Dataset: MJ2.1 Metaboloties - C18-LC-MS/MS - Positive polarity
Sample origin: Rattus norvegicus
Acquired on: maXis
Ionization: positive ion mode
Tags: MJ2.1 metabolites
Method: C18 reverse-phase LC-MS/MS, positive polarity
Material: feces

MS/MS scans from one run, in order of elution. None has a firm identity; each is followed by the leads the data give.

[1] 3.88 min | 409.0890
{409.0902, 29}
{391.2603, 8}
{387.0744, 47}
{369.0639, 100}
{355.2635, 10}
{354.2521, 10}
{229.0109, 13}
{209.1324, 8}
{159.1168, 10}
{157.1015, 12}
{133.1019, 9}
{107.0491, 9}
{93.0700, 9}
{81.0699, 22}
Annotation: The ion is C20H18NaO8+. Another ion of the same compound would help confirm this.

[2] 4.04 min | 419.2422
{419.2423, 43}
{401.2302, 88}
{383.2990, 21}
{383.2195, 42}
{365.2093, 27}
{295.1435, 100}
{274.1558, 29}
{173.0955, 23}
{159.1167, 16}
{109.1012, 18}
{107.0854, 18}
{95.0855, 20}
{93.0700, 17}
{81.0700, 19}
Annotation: Best ion formula, uncertain: C24H35O6+. Another ion of the same compound would help confirm this. Estimated probability 0.83.
Assigned peaks: m/z 81.0700 C6H9+; m/z 93.0700 C7H9+; m/z 95.0855 C7H11+; m/z 107.0854 C8H11+; m/z 109.1012 C8H13+; m/z 159.1167 C12H15+; m/z 173.0955 C12H13O+; m/z 274.1558 C17H22O3+•; m/z 365.2093 C24H29O3+ (3 H2O lost); m/z 401.2302 C24H33O5+ (H2O lost); m/z 419.2423 C24H35O6+ (precursor)

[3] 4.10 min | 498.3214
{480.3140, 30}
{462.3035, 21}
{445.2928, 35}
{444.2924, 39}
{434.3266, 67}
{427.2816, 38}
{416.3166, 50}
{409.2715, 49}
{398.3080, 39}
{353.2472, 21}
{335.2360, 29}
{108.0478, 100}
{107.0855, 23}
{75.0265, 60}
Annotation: Ion C27H48NO5S+, likely [M+H]+ of C27H47NO5S; structure open. Likely class: Steroids and steroid derivatives. Estimated probability 0.88.
Assigned peaks: m/z 75.0265 C3H7S+; m/z 107.0855 C8H11+; m/z 108.0478 C3H10NOS+; m/z 335.2360 C24H31O+ (C3H17NO4S lost); m/z 353.2472 C24H33O2+ (C3H15NO3S lost); m/z 398.3080 C23H44NO2S+ (C4H4O3 lost); m/z 416.3166 C26H42NO3+ (CH6O2S lost); m/z 434.3266 C26H44NO4+ (CH4OS lost); m/z 444.2924 C27H42NO2S+ (3 H2O lost); m/z 462.3035 C27H44NO3S+ (2 H2O lost); m/z 480.3140 C27H46NO4S+ (H2O lost)
Possible structures for C27H47NO5S [M+H]+ (probability): CC(CCC(=O)NCCS(C)=O)C1CCC2C3C(O)CC4CC(O)CCC4(C)C3CC(O)C12C (0.19); CC(CCC(=O)NCCS(C)=O)C1CCC2C3C(O)C(O)C4CC(O)CCC4(C)C3CCC12C (in silico) (0.11); not listed (0.70)

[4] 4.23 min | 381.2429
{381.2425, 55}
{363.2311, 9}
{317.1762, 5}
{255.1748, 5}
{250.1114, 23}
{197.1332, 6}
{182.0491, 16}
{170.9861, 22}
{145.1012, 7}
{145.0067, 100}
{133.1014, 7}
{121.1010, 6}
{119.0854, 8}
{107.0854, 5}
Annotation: Best ion formula, uncertain: C25H33O3+. This scan alone may not settle the call. Much of the strong signal is not assigned to this ion.

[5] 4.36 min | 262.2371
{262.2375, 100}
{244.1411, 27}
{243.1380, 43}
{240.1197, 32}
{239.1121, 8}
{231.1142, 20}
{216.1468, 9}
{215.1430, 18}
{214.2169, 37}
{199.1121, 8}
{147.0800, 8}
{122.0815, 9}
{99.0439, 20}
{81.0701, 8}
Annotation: The ion is C14H32NO3+. This scan alone may not settle the call.

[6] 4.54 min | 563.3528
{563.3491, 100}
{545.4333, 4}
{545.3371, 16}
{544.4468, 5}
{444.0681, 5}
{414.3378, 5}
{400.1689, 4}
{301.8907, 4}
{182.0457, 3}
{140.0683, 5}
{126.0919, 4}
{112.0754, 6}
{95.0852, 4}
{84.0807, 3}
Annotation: Small ions: 126.0919 C7H12NO+, 95.0852 C7H11+, 84.0807 C5H10N+.

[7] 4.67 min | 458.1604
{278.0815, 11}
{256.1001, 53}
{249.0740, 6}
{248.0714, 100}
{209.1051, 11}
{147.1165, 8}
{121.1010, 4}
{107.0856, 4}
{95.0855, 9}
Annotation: Small ions: 147.1165 C11H15+, 95.0855 C7H11+. Formula candidates: C19H28N3O8S+ (100% of fragment height).

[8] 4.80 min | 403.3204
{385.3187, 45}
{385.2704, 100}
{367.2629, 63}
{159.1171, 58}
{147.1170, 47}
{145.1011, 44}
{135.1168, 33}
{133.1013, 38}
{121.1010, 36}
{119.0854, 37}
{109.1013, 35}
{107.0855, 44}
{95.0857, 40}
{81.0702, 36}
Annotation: Best ion formula, uncertain: C26H43O3+. Likely class: Steroids and steroid derivatives. Estimated probability 0.80.
Assigned peaks: m/z 81.0702 C6H9+; m/z 95.0857 C7H11+; m/z 107.0855 C8H11+; m/z 109.1013 C8H13+; m/z 119.0854 C9H11+; m/z 121.1010 C9H13+; m/z 133.1013 C10H13+; m/z 135.1168 C10H15+; m/z 145.1011 C11H13+; m/z 147.1170 C11H15+; m/z 159.1171 C12H15+

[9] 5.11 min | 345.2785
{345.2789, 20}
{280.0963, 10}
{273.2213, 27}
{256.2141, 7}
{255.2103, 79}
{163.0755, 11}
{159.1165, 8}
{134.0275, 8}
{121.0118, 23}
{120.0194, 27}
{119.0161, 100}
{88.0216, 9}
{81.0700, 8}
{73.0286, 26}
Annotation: The ion is C23H37O2+. This scan alone may not settle the call.

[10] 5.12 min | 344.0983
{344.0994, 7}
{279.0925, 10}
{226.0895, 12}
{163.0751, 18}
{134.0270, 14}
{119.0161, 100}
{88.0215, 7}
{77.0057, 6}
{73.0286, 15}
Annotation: Formula candidates: C15H22NO4S2+ (100% of fragment height). The first would be C15H21NO4S2 as [M+H]+. Assuming C15H22NO4S2+: main product ions: 226.0895 C11H16NO2S+, 163.0751 C10H11O2+, 134.0270 C4H8NO2S+, 119.0161 C4H7O2S+, 88.0215 C3H6NS+, 77.0057 C2H5OS+, 73.0286 C3H5O2+.

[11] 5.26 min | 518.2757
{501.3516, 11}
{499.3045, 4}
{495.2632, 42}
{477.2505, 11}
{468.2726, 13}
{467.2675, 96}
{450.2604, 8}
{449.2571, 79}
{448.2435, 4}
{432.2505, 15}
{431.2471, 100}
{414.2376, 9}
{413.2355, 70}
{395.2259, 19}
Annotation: Unknown.

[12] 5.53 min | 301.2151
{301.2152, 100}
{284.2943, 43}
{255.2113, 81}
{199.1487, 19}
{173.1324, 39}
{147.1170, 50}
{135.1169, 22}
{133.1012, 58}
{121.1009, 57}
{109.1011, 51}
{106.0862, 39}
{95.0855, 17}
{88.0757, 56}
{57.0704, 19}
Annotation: Small ions: 173.1324 C13H17+, 147.1170 C11H15+, 135.1169 C10H15+, 133.1012 C10H13+, 121.1009 C9H13+, 109.1011 C8H13+, 95.0855 C7H11+, 88.0757 C4H10NO+, 57.0704 C4H9+.

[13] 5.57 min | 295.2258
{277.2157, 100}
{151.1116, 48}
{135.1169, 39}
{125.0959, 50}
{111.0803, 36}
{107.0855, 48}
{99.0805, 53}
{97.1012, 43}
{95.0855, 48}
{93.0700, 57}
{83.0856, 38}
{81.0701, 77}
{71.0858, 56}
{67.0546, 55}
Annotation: Ion C18H31O3+, likely [M+H]+ of C18H30O3; structure open. Likely class: Fatty Acyls. Estimated probability 0.97.
Assigned peaks: m/z 67.0546 C5H7+; m/z 71.0858 C5H11+; m/z 81.0701 C6H9+; m/z 83.0856 C6H11+; m/z 93.0700 C7H9+; m/z 95.0855 C7H11+; m/z 97.1012 C7H13+ (C11H18O3 lost); m/z 99.0805 C6H11O+ (C12H20O2 lost); m/z 107.0855 C8H11+ (C10H20O3 lost); m/z 111.0803 C7H11O+ (C11H20O2 lost); m/z 125.0959 C8H13O+ (C10H18O2 lost); m/z 135.1169 C10H15+ (C8H16O3 lost); m/z 151.1116 C10H15O+ (C8H16O2 lost); m/z 277.2157 C18H29O2+ (H2O lost)

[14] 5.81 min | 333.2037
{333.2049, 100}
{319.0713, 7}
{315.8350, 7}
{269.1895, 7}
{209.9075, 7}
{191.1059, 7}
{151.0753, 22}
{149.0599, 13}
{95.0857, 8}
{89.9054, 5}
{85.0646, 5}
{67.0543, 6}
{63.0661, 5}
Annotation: Small ions: 95.0857 C7H11+, 67.0543 C5H7+.

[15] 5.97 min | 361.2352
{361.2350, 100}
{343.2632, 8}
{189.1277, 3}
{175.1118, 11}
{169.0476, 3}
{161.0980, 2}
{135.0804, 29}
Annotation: Best ion formula, uncertain: C22H33O4+. This scan alone may not settle the call. Estimated probability 0.56.
Assigned peaks: m/z 135.0804 C9H11O+; m/z 175.1118 C12H15O+ (C10H18O3 lost); m/z 189.1277 C13H17O+ (C9H16O3 lost); m/z 361.2350 C22H33O4+ (precursor)

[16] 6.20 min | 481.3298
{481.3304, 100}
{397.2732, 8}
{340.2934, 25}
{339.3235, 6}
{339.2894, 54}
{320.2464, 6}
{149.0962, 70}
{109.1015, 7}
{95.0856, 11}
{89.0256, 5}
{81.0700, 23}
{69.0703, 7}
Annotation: Small ions: 149.0962 C10H13O+, 109.1015 C8H13+, 95.0856 C7H11+, 81.0700 C6H9+, 69.0703 C5H9+.

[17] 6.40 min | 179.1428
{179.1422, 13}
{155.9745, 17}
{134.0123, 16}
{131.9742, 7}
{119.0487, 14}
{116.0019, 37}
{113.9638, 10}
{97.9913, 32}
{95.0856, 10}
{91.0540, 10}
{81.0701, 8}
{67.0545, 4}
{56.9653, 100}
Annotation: Best ion formula, uncertain: C12H19O+. The call may need more than this one scan. Much of the strong signal is not assigned to this ion.

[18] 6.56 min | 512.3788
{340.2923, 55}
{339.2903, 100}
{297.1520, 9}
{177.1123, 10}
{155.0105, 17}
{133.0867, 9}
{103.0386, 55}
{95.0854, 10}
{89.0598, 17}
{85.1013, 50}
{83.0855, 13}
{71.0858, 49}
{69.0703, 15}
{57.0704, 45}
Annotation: Small ions: 133.0867 C6H13O3+, 103.0386 C4H7O3+, 95.0854 C7H11+, 89.0598 C4H9O2+, 85.1013 C6H13+, 83.0855 C6H11+, 71.0858 C5H11+, 69.0703 C5H9+, 57.0704 C4H9+.

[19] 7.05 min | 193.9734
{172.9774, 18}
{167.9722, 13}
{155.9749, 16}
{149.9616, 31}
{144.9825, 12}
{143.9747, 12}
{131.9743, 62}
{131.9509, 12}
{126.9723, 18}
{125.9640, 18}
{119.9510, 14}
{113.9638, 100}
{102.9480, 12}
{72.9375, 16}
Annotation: Likely inorganic or metal-containing ion. Estimated probability 0.80.

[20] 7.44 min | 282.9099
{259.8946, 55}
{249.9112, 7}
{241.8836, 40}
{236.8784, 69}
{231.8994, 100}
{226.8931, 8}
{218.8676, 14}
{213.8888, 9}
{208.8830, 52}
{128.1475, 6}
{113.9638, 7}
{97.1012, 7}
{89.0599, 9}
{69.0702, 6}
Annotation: Likely inorganic or metal-containing ion. Estimated probability 0.80.

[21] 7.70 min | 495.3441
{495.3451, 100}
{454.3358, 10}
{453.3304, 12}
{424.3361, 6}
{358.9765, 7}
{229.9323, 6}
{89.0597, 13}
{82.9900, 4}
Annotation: Best ion formula, uncertain: C30H48NaO4+.

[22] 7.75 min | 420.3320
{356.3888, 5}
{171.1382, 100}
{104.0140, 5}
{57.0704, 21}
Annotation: Tentatively Triethylene glycol bis(2-ethylhexanoate), CCCCC(CC)C(=O)OCCOCCOCCOC(=O)C(CC)CCCC or a related isomer (C22H42O6, [M+NH4]+). Estimated probability 0.53.
Assigned peaks: m/z 57.0704 C4H9+; m/z 171.1382 C10H19O2+
Possible structures for C22H42O6 [M+NH4]+ (probability): Triethylene glycol bis(2-ethylhexanoate), CCCCC(CC)C(=O)OCCOCCOCCOC(=O)C(CC)CCCC (0.28); 2-[2-[2-(2-ethylhexanoyloxy)ethoxy]ethoxy]ethyl octanoate, CCCCCCCC(=O)OCCOCCOCCOC(=O)C(CC)CCCC (0.04); not listed (0.68)

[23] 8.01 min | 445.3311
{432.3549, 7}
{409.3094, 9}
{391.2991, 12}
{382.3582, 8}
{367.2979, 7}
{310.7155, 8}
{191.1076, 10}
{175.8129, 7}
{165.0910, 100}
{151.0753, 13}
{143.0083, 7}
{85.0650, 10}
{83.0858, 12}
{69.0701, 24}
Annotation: Best ion formula, uncertain: C28H45O4+. Estimated probability 0.75.
Assigned peaks: m/z 69.0701 C5H9+; m/z 83.0858 C6H11+; m/z 85.0650 C5H9O+; m/z 151.0753 C9H11O2+; m/z 165.0910 C10H13O2+; m/z 191.1076 C12H15O2+; m/z 367.2979 C26H39O+ (C2H6O3 lost); m/z 391.2991 C28H39O+ (3 H2O lost); m/z 409.3094 C28H41O2+ (2 H2O lost)

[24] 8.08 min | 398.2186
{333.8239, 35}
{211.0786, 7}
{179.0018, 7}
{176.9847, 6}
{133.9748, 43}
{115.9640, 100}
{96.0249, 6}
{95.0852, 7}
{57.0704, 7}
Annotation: Small ions: 95.0852 C7H11+, 57.0704 C4H9+.

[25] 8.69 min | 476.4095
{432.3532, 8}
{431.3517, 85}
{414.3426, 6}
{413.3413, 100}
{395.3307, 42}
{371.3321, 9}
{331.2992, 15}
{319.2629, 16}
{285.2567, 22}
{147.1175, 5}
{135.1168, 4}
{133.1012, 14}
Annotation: Best ion formula, uncertain: C30H54NO3+. Estimated probability 0.88.
Assigned peaks: m/z 133.1012 C10H13+; m/z 135.1168 C10H15+; m/z 147.1175 C11H15+; m/z 285.2567 C21H33+ (C9H21NO3 lost); m/z 319.2629 C21H35O2+ (C9H19NO lost); m/z 331.2992 C23H39O+ (C7H15NO2 lost); m/z 371.3321 C26H43O+ (C4H11NO2 lost); m/z 395.3307 C28H43O+ (C2H11NO2 lost); m/z 413.3413 C28H45O2+ (C2H9NO lost); m/z 431.3517 C28H47O3+ (C2H7N lost)
